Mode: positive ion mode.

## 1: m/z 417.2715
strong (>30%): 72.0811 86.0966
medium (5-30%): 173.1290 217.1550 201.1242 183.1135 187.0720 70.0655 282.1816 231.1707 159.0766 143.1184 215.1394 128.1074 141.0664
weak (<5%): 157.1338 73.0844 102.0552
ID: Ion C19H37N4O6+, likely [M+H]+ of C19H36N4O6; structure open. Observed at 113 s.
Annotated peaks: 282.1816 = C14H24N3O3+; 231.1707 = C11H23N2O3+; 217.1550 = C10H21N2O3+; 215.1394 = C10H19N2O3+; 201.1242 = C9H17N2O3+; 187.0720 = C7H11N2O4+; 183.1135 = C9H15N2O2+; 173.1290 = C8H17N2O2+; 159.0766 = C6H11N2O3+; 157.1338 = C8H17N2O+; 143.1184 = C7H15N2O+; 141.0664 = C6H9N2O2+; 128.1074 = C7H14NO+; 86.0966 = C5H12N+; 72.0811 = C4H10N+; 70.0655 = C4H8N+

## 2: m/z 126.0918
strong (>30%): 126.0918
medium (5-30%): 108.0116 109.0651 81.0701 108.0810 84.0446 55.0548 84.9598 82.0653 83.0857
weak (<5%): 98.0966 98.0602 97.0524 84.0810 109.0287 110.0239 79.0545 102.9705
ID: Ion C7H12NO+, likely [M+H]+ of C7H11NO; structure open. Observed at 119 s.
Annotated peaks: 126.0918 = C7H12NO+ (precursor); 109.0651 = C7H9O+ loss of NH3; 108.0810 = C7H10N+ loss of H2O; 98.0966 = C6H12N+ loss of CO; 98.0602 = C5H8NO+ loss of C2H4; 84.0810 = C5H10N+ loss of C2H2O; 84.0446 = C4H6NO+ loss of C3H6; 83.0857 = C6H11+ loss of HNCO; 82.0653 = C5H8N+ loss of C2H4O; 81.0701 = C6H9+ loss of CH3NO; 79.0545 = C6H7+ loss of CH5NO; 55.0548 = C4H7+ loss of C3H5NO
Ranked candidates for C7H11NO [M+H]+: 16% 4-propyl-1,2-dihydropyrrol-5-one, CCCC1=CCNC1=O; 6% 4-ethyl-3-methyl-1,2-dihydropyrrol-5-one, CCC1=C(C)CNC1=O; 6% 3-propyl-1,2-dihydropyrrol-5-one, CCCC1=CC(=O)NC1; 3% 3-ethyl-3,4-dihydro-1H-pyridin-2-one, CCC1CC=CNC1=O; 69% none of these

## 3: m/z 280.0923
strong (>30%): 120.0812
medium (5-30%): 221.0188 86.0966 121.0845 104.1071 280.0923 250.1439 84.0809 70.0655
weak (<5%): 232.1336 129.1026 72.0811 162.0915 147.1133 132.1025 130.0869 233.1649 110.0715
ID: Likely Glycero-3-phosphocholine, C[N+](C)(C)CCOP(=O)([O-])OCC(O)CO (C8H20NO6P, [M+Na]+). Observed at 120 s.
Annotated peaks: 280.0923 = C8H20NNaO6P+ (precursor); 221.0188 = C5H11NaO6P+ (*CCOP(=O)([O-])OCC(O)CO); 120.0812 = C8H10N+; 104.1071 = C5H14NO+ choline; 86.0966 = C5H12N+; 84.0809 = C5H10N+; 70.0655 = C4H8N+
Ranked candidates for C8H20NO6P [M+Na]+: 79% Glycero-3-phosphocholine, C[N+](C)(C)CCOP(=O)([O-])OCC(O)CO; 4% beta-glycerylphosphocholine, C[N+](C)(C)CCOP(=O)([O-])OC(CO)CO; 17% none of these

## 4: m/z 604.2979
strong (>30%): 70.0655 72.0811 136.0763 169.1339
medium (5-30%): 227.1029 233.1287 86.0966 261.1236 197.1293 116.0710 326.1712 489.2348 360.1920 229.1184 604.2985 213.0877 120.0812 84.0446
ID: Likely beta-casochemotide-1, CC(C)C(NC(=O)C1CCCN1C(=O)C(N)Cc1ccc(O)cc1)C(=O)NC(CCC(=O)O)C(=O)N1CCCC1C(=O)O or a close isomer (C29H41N5O9, [M+H]+). Observed at 123 s.
Annotated peaks: 604.2985 = C29H42N5O9+ (precursor); 489.2348 = C24H33N4O7+; 360.1920 = C19H26N3O4+; 326.1712 = C15H24N3O5+; 261.1236 = C14H17N2O3+; 233.1287 = C13H17N2O2+; 229.1184 = C10H17N2O4+; 227.1029 = C10H15N2O4+; 213.0877 = C9H13N2O4+; 197.1293 = C10H17N2O2+; 169.1339 = C9H17N2O+; 136.0763 = C8H10NO+; 120.0812 = C8H10N+; 116.0710 = C5H10NO2+; 86.0966 = C5H12N+; 84.0446 = C4H6NO+; 72.0811 = C4H10N+; 70.0655 = C4H8N+
Ranked candidates for C29H41N5O9 [M+H]+: 76% beta-casochemotide-1, CC(C)C(NC(=O)C1CCCN1C(=O)C(N)Cc1ccc(O)cc1)C(=O)NC(CCC(=O)O)C(=O)N1CCCC1C(=O)O; 24% none of these

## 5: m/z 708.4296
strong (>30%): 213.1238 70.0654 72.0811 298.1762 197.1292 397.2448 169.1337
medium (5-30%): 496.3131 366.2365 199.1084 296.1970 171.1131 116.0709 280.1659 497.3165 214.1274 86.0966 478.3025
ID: Tentatively CC(C)C(NC(=O)C(NC(=O)C1CCCN1C(=O)C(N)C(C)O)C(C)C)C(=O)NC(C(=O)N1CCCC1C(=O)N1CCCC1C(=O)O)C(C)C or a related isomer (C34H57N7O9, [M+H]+). Observed at 137 s.
Annotated peaks: 496.3131 = C24H42N5O6+; 366.2365 = C14H32N5O6+; 298.1762 = C14H24N3O4+; 296.1970 = C15H26N3O3+; 280.1659 = C14H22N3O3+; 213.1238 = C10H17N2O3+; 199.1084 = C9H15N2O3+; 197.1292 = C10H17N2O2+; 171.1131 = C8H15N2O2+; 169.1337 = C9H17N2O+; 116.0709 = C5H10NO2+; 86.0966 = C5H12N+; 72.0811 = C4H10N+; 70.0654 = C4H8N+
Ranked candidates for C34H57N7O9 [M+H]+: 53% CC(C)C(NC(=O)C(NC(=O)C1CCCN1C(=O)C(N)C(C)O)C(C)C)C(=O)NC(C(=O)N1CCCC1C(=O)N1CCCC1C(=O)O)C(C)C; 47% none of these

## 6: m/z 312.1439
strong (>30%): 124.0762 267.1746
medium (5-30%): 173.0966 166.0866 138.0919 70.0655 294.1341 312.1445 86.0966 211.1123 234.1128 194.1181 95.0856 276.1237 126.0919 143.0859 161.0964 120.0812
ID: The ion is C15H22NO6+. This scan alone may not settle the call. Observed at 161 s.
Annotated peaks: 312.1445 = C15H22NO6+ (precursor); 294.1341 = C15H20NO5+ loss of H2O; 276.1237 = C15H18NO4+ loss of 2 H2O; 234.1128 = C13H16NO3+ loss of C2H6O3; 194.1181 = C11H16NO2+; 173.0966 = C12H13O+; 166.0866 = C9H12NO2+; 161.0964 = C11H13O+; 143.0859 = C11H11+; 138.0919 = C8H12NO+; 126.0919 = C7H12NO+; 124.0762 = C7H10NO+; 120.0812 = C8H10N+; 95.0856 = C7H11+; 86.0966 = C5H12N+; 70.0655 = C4H8N+
Ranked candidates for C15H21NO6 [M+H]+: 11% Domoic acid, CC(=CC=CC(C)C(=O)O)C1CNC(C(=O)O)C1CC(=O)O; 89% none of these

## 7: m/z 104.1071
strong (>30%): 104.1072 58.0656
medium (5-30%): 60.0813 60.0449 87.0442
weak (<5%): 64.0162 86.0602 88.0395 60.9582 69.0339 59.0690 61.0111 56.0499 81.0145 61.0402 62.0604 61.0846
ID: Tentatively Choline, C[N+](C)(C)CCO or a related isomer (C5H14NO, [M]+). Observed at 171 s.
Annotated peaks: 104.1072 = C5H14NO+ (precursor); 60.0813 = C3H10N+ loss of C2H4O; 60.0449 = C2H6NO+ loss of C3H8; 58.0656 = C3H8N+ loss of C2H6O
Ranked candidates for C5H14NO [M]+: 46% Choline, C[N+](C)(C)CCO; 54% none of these

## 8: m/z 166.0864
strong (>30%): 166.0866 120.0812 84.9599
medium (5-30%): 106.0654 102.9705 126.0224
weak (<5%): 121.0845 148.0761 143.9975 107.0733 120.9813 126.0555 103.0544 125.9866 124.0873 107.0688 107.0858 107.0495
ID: Ion C9H12NO2+, likely [M+H]+ of C9H11NO2; structure open. Observed at 181 s.
Annotated peaks: 166.0866 = C9H12NO2+ (precursor); 148.0761 = C9H10NO+ loss of H2O; 126.0555 = C6H8NO2+ loss of C3H4; 120.0812 = C8H10N+ loss of CH2O2; 106.0654 = C7H8N+ loss of C2H4O2
Ranked candidates for C9H11NO2 [M+H]+: 42% 3-(4-Aminophenyl)propionic acid, Nc1ccc(CCC(=O)O)cc1; 3% 3-(3-aminophenyl)propanoic acid, Nc1cccc(CCC(=O)O)c1; 55% none of these

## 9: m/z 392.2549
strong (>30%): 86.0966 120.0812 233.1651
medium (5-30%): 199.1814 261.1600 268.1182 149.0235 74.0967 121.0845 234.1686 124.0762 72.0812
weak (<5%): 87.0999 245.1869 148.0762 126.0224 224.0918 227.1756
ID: Tentatively Leu-Ile-Phe, CCC(C)C(NC(=O)C(N)CC(C)C)C(=O)NC(Cc1ccccc1)C(=O)O or a related isomer (C21H33N3O4, [M+H]+). Observed at 182 s.
Annotated peaks: 261.1600 = C15H21N2O2+; 245.1869 = C12H25N2O3+; 233.1651 = C14H21N2O+; 227.1756 = C12H23N2O2+; 224.0918 = C11H14NO4+; 199.1814 = C11H23N2O+; 149.0235 = C8H5O3+; 148.0762 = C9H10NO+; 124.0762 = C7H10NO+; 120.0812 = C8H10N+; 86.0966 = C5H12N+; 74.0967 = C4H12N+; 72.0812 = C4H10N+
Ranked candidates for C21H33N3O4 [M+H]+: 14% Leu-Leu-Phe, CC(C)CC(N)C(=O)NC(CC(C)C)C(=O)NC(Cc1ccccc1)C(=O)O; 5% Ile-Leu-Phe, CCC(C)C(N)C(=O)NC(CC(C)C)C(=O)NC(Cc1ccccc1)C(=O)O; 4% Ile-Ile-Phe, CCC(C)C(N)C(=O)NC(C(=O)NC(Cc1ccccc1)C(=O)O)C(C)CC; 3% Leu-Ile-Phe, CCC(C)C(NC(=O)C(N)CC(C)C)C(=O)NC(Cc1ccccc1)C(=O)O; 74% none of these

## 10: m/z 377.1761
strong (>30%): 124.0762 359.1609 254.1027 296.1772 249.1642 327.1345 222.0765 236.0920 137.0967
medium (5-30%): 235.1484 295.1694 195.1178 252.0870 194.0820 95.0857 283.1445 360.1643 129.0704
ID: Small ions: 137.0967 C9H13O+, 129.0704 C10H9+, 124.0762 C7H10NO+, 95.0857 C7H11+. Observed at 190 s.

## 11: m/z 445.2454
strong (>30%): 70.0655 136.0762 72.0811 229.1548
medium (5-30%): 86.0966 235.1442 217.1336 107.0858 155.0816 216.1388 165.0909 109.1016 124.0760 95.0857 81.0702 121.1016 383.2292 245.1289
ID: Ranked ion formulas (unconfirmed): C23H33N4O5+ 0.33. Small ions: 155.0816 C7H11N2O2+, 136.0762 C8H10NO+, 124.0760 C7H10NO+, 121.1016 C9H13+, 109.1016 C8H13+, 107.0858 C8H11+, 95.0857 C7H11+, 86.0966 C5H12N+, 81.0702 C6H9+, 72.0811 C4H10N+, 70.0655 C4H8N+. Commonly read as 136.0762 (tyrosine immonium), 86.0966 (leucine or isoleucine immonium), 70.0655 (proline immonium), though other structures fit. Observed at 190 s.

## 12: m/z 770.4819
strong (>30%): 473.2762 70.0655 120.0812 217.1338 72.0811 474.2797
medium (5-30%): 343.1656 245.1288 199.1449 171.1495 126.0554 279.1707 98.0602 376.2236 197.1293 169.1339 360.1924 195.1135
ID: Ion C40H64N7O8+, likely [M+H]+ of C40H63N7O8; structure open. Observed at 200 s.
Annotated peaks: 473.2762 = C25H37N4O5+; 376.2236 = C20H30N3O4+; 360.1924 = C19H26N3O4+; 343.1656 = C19H23N2O4+; 279.1707 = C15H23N2O3+; 245.1288 = C14H17N2O2+; 217.1338 = C13H17N2O+; 199.1449 = C10H19N2O2+; 197.1293 = C10H17N2O2+; 195.1135 = C10H15N2O2+; 171.1495 = C9H19N2O+; 169.1339 = C9H17N2O+; 126.0554 = C6H8NO2+; 120.0812 = C8H10N+; 98.0602 = C5H8NO+; 72.0811 = C4H10N+; 70.0655 = C4H8N+
Ranked candidates for C40H63N7O8 [M+H]+: 13% CC(C)CC(NC(=O)C(Cc1ccccc1)NC(=O)C1CCCN1C(=O)C1CCCN1C(=O)C(NC(=O)C(NC(=O)C(N)C(C)C)C(C)C)C(C)C)C(=O)O (in silico); 3% CCC(C)C(NC(=O)C(Cc1ccccc1)NC(=O)C1CCCN1C(=O)C1CCCN1C(=O)C(NC(=O)C(NC(=O)C(N)C(C)C)C(C)C)C(C)C)C(=O)O (in silico); 84% none of these

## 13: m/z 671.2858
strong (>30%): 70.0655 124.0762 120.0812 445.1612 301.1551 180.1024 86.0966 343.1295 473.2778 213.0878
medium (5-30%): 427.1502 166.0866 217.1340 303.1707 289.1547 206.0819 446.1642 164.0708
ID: Ranked ion formulas (unconfirmed): C31H47N2O12S+ 0.18. Small ions: 124.0762 C7H10NO+, 120.0812 C8H10N+, 86.0966 C5H12N+, 70.0655 C4H8N+. Commonly read as 120.0812 (phenylalanine immonium), 86.0966 (leucine or isoleucine immonium), 70.0655 (proline immonium), though other structures fit. Observed at 201 s.

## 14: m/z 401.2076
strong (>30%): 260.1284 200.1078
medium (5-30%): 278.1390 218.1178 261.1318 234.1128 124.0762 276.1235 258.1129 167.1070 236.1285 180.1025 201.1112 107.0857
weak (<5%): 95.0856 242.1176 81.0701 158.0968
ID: Tentative composition C22H29N2O5+. Observed at 210 s.
Annotated peaks: 278.1390 = C15H20NO4+; 276.1235 = C15H18NO4+; 260.1284 = C15H18NO3+; 258.1129 = C15H16NO3+; 242.1176 = C15H16NO2+; 236.1285 = C13H18NO3+; 234.1128 = C13H16NO3+; 218.1178 = C13H16NO2+; 200.1078 = C13H14NO+; 180.1025 = C10H14NO2+; 167.1070 = C10H15O2+; 124.0762 = C7H10NO+; 107.0857 = C8H11+; 95.0856 = C7H11+; 81.0701 = C6H9+

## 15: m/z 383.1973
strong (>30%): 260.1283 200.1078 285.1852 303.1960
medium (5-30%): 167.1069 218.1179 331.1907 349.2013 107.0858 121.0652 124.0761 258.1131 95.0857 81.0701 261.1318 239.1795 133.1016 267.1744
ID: Ranked ion formulas (unconfirmed): C22H27N2O4+ 0.79. The first would be C22H26N2O4 as [M+H]+. Assuming C22H27N2O4+: peaks explained: 285.1852 C19H25O2+, 267.1744 C19H23O+, 260.1283 C15H18NO3+, 258.1131 C15H16NO3+, 239.1795 C18H23+, 218.1179 C13H16NO2+, 200.1078 C13H14NO+, 167.1069 C10H15O2+, 133.1016 C10H13+, 124.0761 C7H10NO+, 121.0652 C8H9O+, 107.0858 C8H11+, 95.0857 C7H11+, 81.0701 C6H9+. Observed at 211 s.

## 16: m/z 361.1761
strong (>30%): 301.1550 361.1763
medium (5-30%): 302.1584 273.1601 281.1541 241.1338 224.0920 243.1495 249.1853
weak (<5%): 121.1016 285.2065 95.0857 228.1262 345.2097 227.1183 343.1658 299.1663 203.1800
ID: Tentative composition C19H25N2O5+. Observed at 232 s.
Annotated peaks: 361.1763 = C19H25N2O5+ (precursor); 301.1550 = C17H21N2O3+ loss of C2H4O2; 273.1601 = C16H21N2O2+ loss of C3H4O3; 249.1853 = C16H25O2+; 243.1495 = C15H19N2O+; 241.1338 = C15H17N2O+; 224.0920 = C11H14NO4+; 121.1016 = C9H13+

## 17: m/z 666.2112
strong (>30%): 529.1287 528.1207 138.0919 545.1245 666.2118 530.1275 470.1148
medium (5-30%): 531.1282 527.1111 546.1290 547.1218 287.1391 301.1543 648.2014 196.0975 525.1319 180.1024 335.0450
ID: Ranked ion formulas (unconfirmed): C36H32N3O10+ 0.09. Precursor loses H2O to 648.2014. Small ions: 138.0919 C8H12NO+. Observed at 235 s.

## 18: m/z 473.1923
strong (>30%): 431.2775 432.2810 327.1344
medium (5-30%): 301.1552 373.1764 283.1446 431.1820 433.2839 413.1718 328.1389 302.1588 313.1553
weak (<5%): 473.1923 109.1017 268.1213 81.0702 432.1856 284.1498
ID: Precursor loses C2H2O to 431.1820, C6H10O4 to 327.1344. Observed at 239 s.

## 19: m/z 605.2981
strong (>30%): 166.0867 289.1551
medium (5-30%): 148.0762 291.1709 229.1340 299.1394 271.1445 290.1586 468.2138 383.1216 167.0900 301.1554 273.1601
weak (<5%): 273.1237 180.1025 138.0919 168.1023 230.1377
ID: Ion C33H41N4O7+, likely [M+H]+ of C33H40N4O7; structure open. Likely class: Tetrapyrroles and derivatives. Observed at 244 s.
Annotated peaks: 468.2138 = C25H30N3O6+; 301.1554 = C17H21N2O3+; 299.1394 = C17H19N2O3+; 291.1709 = C16H23N2O3+; 289.1551 = C16H21N2O3+; 273.1601 = C16H21N2O2+; 273.1237 = C15H17N2O3+; 271.1445 = C16H19N2O2+; 229.1340 = C14H17N2O+; 180.1025 = C10H14NO2+; 166.0867 = C9H12NO2+; 148.0762 = C9H10NO+

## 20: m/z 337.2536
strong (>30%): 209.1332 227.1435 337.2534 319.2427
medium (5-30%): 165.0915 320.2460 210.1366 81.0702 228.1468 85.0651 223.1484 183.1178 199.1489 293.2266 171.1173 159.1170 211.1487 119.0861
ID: Tentative composition C24H33O+. Observed at 254 s.
Annotated peaks: 337.2534 = C24H33O+ (precursor); 319.2427 = C24H31+ loss of H2O; 293.2266 = C22H29+ loss of C2H4O; 227.1435 = C16H19O+; 223.1484 = C17H19+; 211.1487 = C16H19+; 209.1332 = C16H17+; 199.1489 = C15H19+; 183.1178 = C14H15+; 171.1173 = C13H15+; 159.1170 = C12H15+; 119.0861 = C9H11+; 85.0651 = C5H9O+; 81.0702 = C6H9+

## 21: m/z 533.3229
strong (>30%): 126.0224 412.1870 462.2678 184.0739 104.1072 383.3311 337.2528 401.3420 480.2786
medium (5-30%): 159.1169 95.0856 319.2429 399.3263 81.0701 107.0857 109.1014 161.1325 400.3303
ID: Small ions: 161.1325 C12H17+, 159.1169 C12H15+, 109.1014 C8H13+, 107.0857 C8H11+, 104.1072 C5H14NO+, 95.0856 C7H11+, 81.0701 C6H9+. Commonly read as 104.1072 (choline), though other structures fit. Observed at 266 s.

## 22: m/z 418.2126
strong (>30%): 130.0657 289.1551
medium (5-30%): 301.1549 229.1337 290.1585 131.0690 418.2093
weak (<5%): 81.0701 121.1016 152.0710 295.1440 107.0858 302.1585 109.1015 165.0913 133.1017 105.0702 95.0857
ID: Ion C25H28N3O3+, likely [M+H]+ of C25H27N3O3; structure open. Observed at 271 s.
Annotated peaks: 418.2093 = C25H28N3O3+ (precursor); 301.1549 = C17H21N2O3+; 289.1551 = C16H21N2O3+; 229.1337 = C14H17N2O+; 130.0657 = C9H8N+; 81.0701 = C6H9+

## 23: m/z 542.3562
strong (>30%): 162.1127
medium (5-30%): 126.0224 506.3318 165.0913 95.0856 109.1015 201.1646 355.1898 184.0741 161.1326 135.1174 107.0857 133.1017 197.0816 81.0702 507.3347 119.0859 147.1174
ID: Small ions: 162.1127 C7H16NO3+, 161.1326 C12H17+, 147.1174 C11H15+, 135.1174 C10H15+, 133.1017 C10H13+, 119.0859 C9H11+, 109.1015 C8H13+, 107.0857 C8H11+, 95.0856 C7H11+, 81.0702 C6H9+. Observed at 272 s.

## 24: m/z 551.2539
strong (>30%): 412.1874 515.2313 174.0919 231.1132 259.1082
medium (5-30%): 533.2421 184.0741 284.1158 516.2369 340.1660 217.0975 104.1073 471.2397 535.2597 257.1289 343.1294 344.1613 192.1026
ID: Ranked ion formulas (unconfirmed): C26H39N4O7S+ 0.13. Small ions: 104.1073 C5H14NO+. Observed at 277 s.

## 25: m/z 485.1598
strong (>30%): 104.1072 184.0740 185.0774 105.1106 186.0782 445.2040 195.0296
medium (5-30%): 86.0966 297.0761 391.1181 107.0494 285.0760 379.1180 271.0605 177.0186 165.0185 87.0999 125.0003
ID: Small ions: 107.0494 C7H7O+, 104.1072 C5H14NO+, 86.0966 C5H12N+. Commonly read as 104.1072 (choline), though other structures fit. Observed at 298 s.

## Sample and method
Source: Mus musculus
Mass spectrometer: Q-Exactive
Study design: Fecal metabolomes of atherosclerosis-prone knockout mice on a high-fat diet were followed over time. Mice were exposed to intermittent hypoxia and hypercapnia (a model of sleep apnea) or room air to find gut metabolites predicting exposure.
Sample metadata: material: feces
Dataset: assorted dataset
Accession: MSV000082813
